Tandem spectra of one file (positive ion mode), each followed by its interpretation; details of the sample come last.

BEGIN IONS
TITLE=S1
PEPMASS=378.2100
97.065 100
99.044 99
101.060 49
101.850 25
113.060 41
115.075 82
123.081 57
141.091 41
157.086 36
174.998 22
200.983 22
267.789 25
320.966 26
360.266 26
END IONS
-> Small ions: 157.086 C8H13O3+, 123.081 C8H11O+, 113.060 C6H9O2+, 99.044 C5H7O2+. Ranked ion formulas (unconfirmed): C21H32NO3S+, score 0.20. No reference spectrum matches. Retention time: 1069 s.

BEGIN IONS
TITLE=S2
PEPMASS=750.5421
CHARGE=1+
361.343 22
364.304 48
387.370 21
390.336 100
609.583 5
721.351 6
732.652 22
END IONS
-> A weak lead: PE O-38:6, C43H76NO7P, [M+H]+. This scan alone may not settle the call. Retention time: 1220 s.
Peaks:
- 390.336: C25H44NO2+

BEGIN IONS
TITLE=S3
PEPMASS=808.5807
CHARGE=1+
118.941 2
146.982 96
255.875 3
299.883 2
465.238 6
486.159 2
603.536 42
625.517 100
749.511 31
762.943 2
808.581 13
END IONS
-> Ion formula probably C44H84NNaO8P+. Class: Glycerophospholipids. Retention time: 1256 s.
Peaks:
- 808.581: C44H84NNaO8P+ (precursor)
- 749.511: C41H75NaO8P+ (loss of C3H9N)
- 465.238: C23H39NaO6P+
- 146.982: C2H5NaO4P+

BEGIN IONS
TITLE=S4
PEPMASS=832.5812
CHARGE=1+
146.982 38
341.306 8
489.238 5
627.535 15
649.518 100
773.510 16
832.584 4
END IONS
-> A weak lead: PC 38:4, C46H84NO8P, [M+Na]+. Retention time: 1247 s.
Peaks:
- 832.584: C46H84NNaO8P+ (precursor)
- 773.510: C43H75NaO8P+ (loss of C3H9N)
- 489.238: C25H39NaO6P+
- 341.306: C21H41O3+
- 146.982: C2H5NaO4P+

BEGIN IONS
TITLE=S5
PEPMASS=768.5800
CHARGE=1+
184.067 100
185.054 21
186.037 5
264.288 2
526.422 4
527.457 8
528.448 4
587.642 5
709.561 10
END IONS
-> Ion formula probably C44H81NO7P+. What was isolated is the M+2 isotope of that ion. Retention time: 1189 s.

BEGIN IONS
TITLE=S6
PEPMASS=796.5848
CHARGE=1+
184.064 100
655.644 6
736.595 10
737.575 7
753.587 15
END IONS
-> Ion formula probably C45H83NO8P+. This scan alone may not settle the call. Retention time: 1191 s.

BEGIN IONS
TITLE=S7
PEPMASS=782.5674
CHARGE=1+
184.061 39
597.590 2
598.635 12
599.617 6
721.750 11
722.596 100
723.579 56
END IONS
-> Ion formula probably C44H81NO8P+. Retention time: 1136 s.

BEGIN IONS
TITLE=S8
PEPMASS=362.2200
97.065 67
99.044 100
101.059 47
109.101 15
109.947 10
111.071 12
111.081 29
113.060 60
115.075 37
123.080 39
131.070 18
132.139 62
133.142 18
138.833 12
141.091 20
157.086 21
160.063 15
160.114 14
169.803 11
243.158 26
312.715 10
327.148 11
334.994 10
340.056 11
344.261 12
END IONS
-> Small ions: 132.139 C7H18NO+, 123.080 C8H11O+, 111.081 C7H11O+, 109.101 C8H13+, 99.044 C5H7O2+. No formula scored well. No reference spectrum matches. Retention time: 1047 s.

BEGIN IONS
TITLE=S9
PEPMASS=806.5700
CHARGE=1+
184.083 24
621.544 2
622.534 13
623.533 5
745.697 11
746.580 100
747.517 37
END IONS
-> Ion formula probably C46H81NO8P+. This scan alone may not settle the call. Retention time: 1061 s.

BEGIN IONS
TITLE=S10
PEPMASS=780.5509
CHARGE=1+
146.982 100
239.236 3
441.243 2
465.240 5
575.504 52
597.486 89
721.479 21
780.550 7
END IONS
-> Ion C42H80NNaO8P+, likely [M+Na]+ of C42H80NO8P; structure open. Retention time: 1143 s.
Peaks:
- 780.550: C42H80NNaO8P+ (precursor)
- 721.479: C39H71NaO8P+ (loss of C3H9N)
- 575.504: C37H67O4+
- 465.240: C23H39NaO6P+
- 146.982: C2H5NaO4P+

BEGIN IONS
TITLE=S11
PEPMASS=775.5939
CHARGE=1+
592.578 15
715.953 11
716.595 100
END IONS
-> Ion formula probably C42H84N2O8P+. This scan alone may not settle the call. Retention time: 1162 s.
Peaks:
- 716.595: C41H83NO6P+ (loss of CHNO2)

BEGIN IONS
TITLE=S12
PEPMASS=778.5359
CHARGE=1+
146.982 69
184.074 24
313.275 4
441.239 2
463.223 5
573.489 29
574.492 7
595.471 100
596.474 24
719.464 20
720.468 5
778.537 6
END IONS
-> Ion formula probably C42H78NNaO8P+. Class: Glycerophospholipids. Retention time: 1075 s.
Peaks:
- 778.537: C42H78NNaO8P+ (precursor)
- 719.464: C39H69NaO8P+ (loss of C3H9N)
- 573.489: C37H65O4+
- 463.223: C23H37NaO6P+
- 313.275: C19H37O3+
- 146.982: C2H5NaO4P+

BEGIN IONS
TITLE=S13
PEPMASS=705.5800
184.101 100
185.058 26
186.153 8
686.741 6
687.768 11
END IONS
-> Ion formula probably C40H82O7P+. This scan alone may not settle the call. Retention time: 1092 s.
Peaks:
- 185.058: C5H14O5P+

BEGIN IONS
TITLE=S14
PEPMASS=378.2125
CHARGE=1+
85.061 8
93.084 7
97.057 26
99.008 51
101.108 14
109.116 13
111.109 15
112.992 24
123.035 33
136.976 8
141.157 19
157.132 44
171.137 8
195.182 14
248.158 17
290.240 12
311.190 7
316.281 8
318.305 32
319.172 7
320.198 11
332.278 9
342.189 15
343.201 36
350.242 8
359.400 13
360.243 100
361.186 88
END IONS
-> Neutral losses: NH3 to 361.186. Small ions: 101.108 C5H13N2+, 99.008 C4H3O3+. No formula scored well. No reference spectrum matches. Retention time: 1079 s.

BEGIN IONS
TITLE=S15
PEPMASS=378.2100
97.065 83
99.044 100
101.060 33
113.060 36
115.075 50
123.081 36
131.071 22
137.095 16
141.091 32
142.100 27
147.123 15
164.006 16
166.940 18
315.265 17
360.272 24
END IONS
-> Small ions: 131.071 C6H11O3+, 123.081 C8H11O+, 115.075 C6H11O2+, 113.060 C6H9O2+, 101.060 C5H9O2+, 97.065 C6H9O+. Ranked ion formulas (unconfirmed): C21H32NO3S+, score 0.22. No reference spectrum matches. Retention time: 1046 s.

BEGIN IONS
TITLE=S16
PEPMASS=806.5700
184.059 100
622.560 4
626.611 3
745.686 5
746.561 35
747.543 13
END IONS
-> Ion formula probably C46H81NO8P+. Retention time: 1087 s.

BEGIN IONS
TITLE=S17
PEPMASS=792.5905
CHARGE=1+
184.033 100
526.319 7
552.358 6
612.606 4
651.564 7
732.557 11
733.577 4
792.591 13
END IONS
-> Ion formula probably C46H83NO7P+. This scan alone may not settle the call. Retention time: 1186 s.

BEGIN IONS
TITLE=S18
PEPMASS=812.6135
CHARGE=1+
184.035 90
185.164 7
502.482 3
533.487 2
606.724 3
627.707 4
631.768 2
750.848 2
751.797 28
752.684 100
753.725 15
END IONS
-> Ion formula C46H87NO8P+; adduct and structure open. This scan alone may not settle the call. Much of the strong signal is not assigned to this ion. Retention time: 1255 s.

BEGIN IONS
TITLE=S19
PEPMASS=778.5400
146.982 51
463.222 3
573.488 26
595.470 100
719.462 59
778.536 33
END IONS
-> Ion formula probably C42H78NNaO8P+. Retention time: 1053 s.
Peaks:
- 778.536: C42H78NNaO8P+ (precursor)
- 719.462: C39H69NaO8P+ (loss of C3H9N)
- 146.982: C2H5NaO4P+

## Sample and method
Organism: Homo sapiens
Mass spectrometer: LTQ Velos ETD
Study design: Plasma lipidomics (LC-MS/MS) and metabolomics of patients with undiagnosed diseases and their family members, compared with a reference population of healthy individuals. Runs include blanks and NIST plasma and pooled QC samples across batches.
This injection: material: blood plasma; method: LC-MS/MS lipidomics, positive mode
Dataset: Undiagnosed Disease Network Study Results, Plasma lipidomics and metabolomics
